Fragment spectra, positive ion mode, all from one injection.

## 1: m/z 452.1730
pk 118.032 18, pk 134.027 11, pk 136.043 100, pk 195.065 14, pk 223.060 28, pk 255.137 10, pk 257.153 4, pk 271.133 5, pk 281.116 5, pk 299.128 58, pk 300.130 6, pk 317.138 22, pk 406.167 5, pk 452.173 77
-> Unknown. Retention 191 s.

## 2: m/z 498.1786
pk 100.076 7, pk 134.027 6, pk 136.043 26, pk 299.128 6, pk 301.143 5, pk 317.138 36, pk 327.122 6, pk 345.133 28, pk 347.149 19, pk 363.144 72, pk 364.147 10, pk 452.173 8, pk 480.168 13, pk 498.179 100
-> Ion C23H32NO9S+, likely [M+H]+ of C23H31NO9S; structure open. Retention 192 s.
Assigned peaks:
  498.179 C23H32NO9S+ precursor
  480.168 C23H30NO8S+ (loss of H2O)
  452.173 C22H30NO7S+ (loss of CH2O2)
  347.149 C19H23O6+
  327.122 C19H19O5+
  301.143 C18H21O4+
  299.128 C18H19O4+
  136.043 C4H10NO2S+
  134.027 C4H8NO2S+
  100.076 C5H10NO+

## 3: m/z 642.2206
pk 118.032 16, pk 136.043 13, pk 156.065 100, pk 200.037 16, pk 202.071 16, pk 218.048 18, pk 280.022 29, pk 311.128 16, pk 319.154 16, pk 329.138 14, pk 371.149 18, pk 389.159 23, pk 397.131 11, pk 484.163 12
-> Best ion formula, uncertain: C29H40NO13S+. Likely class: Steroids and steroid derivatives. Retention 192 s.
Assigned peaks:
  484.163 C22H30NO9S+
  397.131 C19H25O7S+
  389.159 C21H25O7+
  371.149 C21H23O6+
  329.138 C19H21O5+
  319.154 C18H23O5+
  311.128 C19H19O4+
  218.048 C8H12NO4S+
  202.071 C8H12NO5+
  200.037 C8H10NO3S+
  156.065 C7H10NO3+
  136.043 C4H10NO2S+
  118.032 C4H8NOS+

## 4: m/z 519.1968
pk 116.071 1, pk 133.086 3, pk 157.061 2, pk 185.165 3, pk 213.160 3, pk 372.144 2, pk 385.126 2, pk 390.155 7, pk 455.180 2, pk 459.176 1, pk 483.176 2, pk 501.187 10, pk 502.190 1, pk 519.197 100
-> Tentative formulas, best first: C25H31N2O10+ (92% of fragment height). Assuming C25H31N2O10+: assigned ions: 501.187 C25H29N2O9+, 483.176 C25H27N2O8+, 459.176 C23H27N2O8+, 455.180 C24H27N2O7+, 390.155 C20H24NO7+, 385.126 C16H21N2O9+, 372.144 C20H22NO6+, 213.160 C11H21N2O2+, 185.165 C10H21N2O+, 157.061 C6H9N2O3+, 133.086 C6H13O3+, 116.071 C5H10NO2+. Precursor loses H2O to 501.187, 2 H2O to 483.176, CH2O2 + H2O to 455.180, C5H7NO3 to 390.155. Retention 196 s.

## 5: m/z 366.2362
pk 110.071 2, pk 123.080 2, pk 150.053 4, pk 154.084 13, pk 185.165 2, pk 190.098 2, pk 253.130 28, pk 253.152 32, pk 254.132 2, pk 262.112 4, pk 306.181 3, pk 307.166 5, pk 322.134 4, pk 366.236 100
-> Best ion formula, uncertain: C17H33N3NaO4+. Retention 195 s.
Assigned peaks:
  366.236 C17H33N3NaO4+ precursor
  253.152 C11H22N2NaO3+
  190.098 C10H12N3O+
  185.165 C10H21N2O+
  154.084 C6H13NNaO2+
  150.053 C6H9NNaO2+
  123.080 C8H11O+
  110.071 C5H8N3+

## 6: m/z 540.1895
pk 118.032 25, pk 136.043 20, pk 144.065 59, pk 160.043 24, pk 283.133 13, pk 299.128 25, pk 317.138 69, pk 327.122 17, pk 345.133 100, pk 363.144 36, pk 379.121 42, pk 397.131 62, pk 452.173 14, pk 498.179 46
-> Best ion formula, uncertain: C25H34NO10S+. Retention 190 s.
Assigned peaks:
  498.179 C23H32NO9S+ (loss of C2H2O)
  452.173 C22H30NO7S+ (loss of C3H4O3)
  397.131 C19H25O7S+
  379.121 C19H23O6S+
  327.122 C19H19O5+
  299.128 C18H19O4+
  283.133 C18H19O3+
  160.043 C6H10NO2S+
  144.065 C6H10NO3+
  136.043 C4H10NO2S+
  118.032 C4H8NOS+

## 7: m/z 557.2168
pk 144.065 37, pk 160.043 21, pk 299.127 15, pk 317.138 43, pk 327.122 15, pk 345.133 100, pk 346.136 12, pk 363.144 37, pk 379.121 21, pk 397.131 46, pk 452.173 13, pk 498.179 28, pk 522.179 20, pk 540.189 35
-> Best ion formula, uncertain: C25H37N2O10S+. Retention 190 s.
Assigned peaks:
  540.189 C25H34NO10S+ (loss of NH3)
  522.179 C25H32NO9S+ (loss of H2O + NH3)
  498.179 C23H32NO9S+ (loss of C2H5NO)
  452.173 C22H30NO7S+
  397.131 C19H25O7S+
  379.121 C19H23O6S+
  160.043 C6H10NO2S+
  144.065 C6H10NO3+

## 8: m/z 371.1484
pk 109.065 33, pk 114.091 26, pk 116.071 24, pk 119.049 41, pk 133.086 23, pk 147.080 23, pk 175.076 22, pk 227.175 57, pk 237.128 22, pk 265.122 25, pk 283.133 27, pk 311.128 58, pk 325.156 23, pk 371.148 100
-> Best ion formula, uncertain: C21H23O6+. Retention 196 s.
Assigned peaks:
  371.148 C21H23O6+ precursor
  311.128 C19H19O4+ (loss of C2H4O2)
  283.133 C18H19O3+ (loss of C3H4O3)
  265.122 C18H17O2+
  237.128 C17H17O+
  175.076 C11H11O2+
  147.080 C10H11O+
  119.049 C8H7O+
  109.065 C7H9O+

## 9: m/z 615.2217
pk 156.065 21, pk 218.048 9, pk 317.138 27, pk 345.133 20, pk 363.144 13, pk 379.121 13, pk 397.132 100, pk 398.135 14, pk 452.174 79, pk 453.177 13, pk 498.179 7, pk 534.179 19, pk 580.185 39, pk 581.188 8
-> Tentative formulas, best first: C27H39N2O12S+ (97% of fragment height). Precursor loses H2O + NH3 to 580.185. Retention 193 s.

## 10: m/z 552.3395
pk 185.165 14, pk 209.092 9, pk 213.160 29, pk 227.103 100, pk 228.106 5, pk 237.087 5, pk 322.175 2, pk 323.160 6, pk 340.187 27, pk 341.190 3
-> Best ion formula, uncertain: C27H46N5O7+. Another ion of the same compound would help confirm this. Retention 189 s.
Assigned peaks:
  340.187 C16H26N3O5+
  323.160 C16H23N2O5+
  237.087 C11H13N2O4+
  227.103 C10H15N2O4+
  213.160 C11H21N2O2+
  209.092 C10H13N2O3+
  185.165 C10H21N2O+

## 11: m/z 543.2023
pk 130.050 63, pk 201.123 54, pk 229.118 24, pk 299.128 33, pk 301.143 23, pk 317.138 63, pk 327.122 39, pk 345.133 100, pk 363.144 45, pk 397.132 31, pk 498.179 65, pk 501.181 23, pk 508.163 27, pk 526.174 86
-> Best ion formula, uncertain: C24H35N2O10S+. Retention 186 s.
Assigned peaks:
  526.174 C24H32NO10S+ (loss of NH3)
  508.163 C24H30NO9S+ (loss of H2O + NH3)
  501.181 C23H33O10S+ (loss of CH2N2)
  498.179 C23H32NO9S+ (loss of CH3NO)
  397.132 C19H25O7S+
  229.118 C10H17N2O4+
  201.123 C9H17N2O3+
  130.050 C5H8NO3+

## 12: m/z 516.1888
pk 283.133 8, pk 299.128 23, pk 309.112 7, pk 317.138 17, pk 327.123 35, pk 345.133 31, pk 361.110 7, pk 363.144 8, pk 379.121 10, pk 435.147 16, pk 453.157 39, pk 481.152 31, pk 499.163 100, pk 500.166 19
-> Best ion formula, uncertain: C26H31ClN3O6+. A better scan would help confirm this. Retention 188 s.
Assigned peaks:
  499.163 C26H28ClN2O6+ (loss of NH3)
  481.152 C26H26ClN2O5+ (loss of H2O + NH3)
  453.157 C25H26ClN2O4+ (loss of CH5NO2)
  435.147 C25H24ClN2O3+ (loss of CH7NO3)
  379.121 C22H20ClN2O2+
  327.123 C19H19O5+
  309.112 C19H17O4+
  299.128 C18H19O4+
  283.133 C18H19O3+

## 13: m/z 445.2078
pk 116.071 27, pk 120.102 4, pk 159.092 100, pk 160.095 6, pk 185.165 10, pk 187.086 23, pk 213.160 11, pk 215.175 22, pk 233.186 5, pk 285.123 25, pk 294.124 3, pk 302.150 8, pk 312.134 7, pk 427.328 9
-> Ion C22H29N4O6+, likely [M+H]+ of C22H28N4O6; structure open. Retention 192 s.
Assigned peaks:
  312.134 C17H18N3O3+
  302.150 C16H20N3O3+
  285.123 C16H17N2O3+
  215.175 C11H23N2O2+
  213.160 C11H21N2O2+
  187.086 C11H11N2O+
  185.165 C10H21N2O+
  159.092 C10H11N2+
  120.102 C5H14NO2+
  116.071 C5H10NO2+

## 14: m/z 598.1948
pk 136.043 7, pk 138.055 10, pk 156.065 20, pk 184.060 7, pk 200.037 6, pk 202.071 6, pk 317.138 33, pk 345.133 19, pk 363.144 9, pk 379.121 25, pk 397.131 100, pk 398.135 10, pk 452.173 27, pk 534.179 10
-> Tentative formulas, best first: C27H36NO12S+ (100% of fragment height). Precursor loses CH2O2 + H2O to 534.179. Retention 192 s.

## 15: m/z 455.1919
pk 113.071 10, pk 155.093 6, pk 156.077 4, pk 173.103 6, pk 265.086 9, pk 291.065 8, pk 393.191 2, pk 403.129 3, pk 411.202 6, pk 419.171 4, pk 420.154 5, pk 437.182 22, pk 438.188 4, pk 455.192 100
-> Tentative formulas, best first: C23H27N4O6+ (90% of fragment height). If right, neutral C23H26N4O6, [M+H]+. Assuming C23H27N4O6+: main product ions: 437.182 C23H25N4O5+, 420.154 C23H22N3O5+, 419.171 C23H23N4O4+, 411.202 C22H27N4O4+, 393.191 C22H25N4O3+, 291.065 C18H11O4+, 265.086 C17H13O3+, 173.103 C6H13N4O2+, 156.077 C6H10N3O2+, 155.093 C6H11N4O+, 113.071 C5H9N2O+. Precursor loses H2O to 437.182, H2O + NH3 to 420.154, 2 H2O to 419.171, CO2 to 411.202. Retention 186 s.

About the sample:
Sample origin: Streptomyces sp.
MS platform: Q Exactive
Time: 14 days
Method: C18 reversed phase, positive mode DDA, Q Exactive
Medium: ISP-2 agar
Extract: methanol
Material: culture extract
Study: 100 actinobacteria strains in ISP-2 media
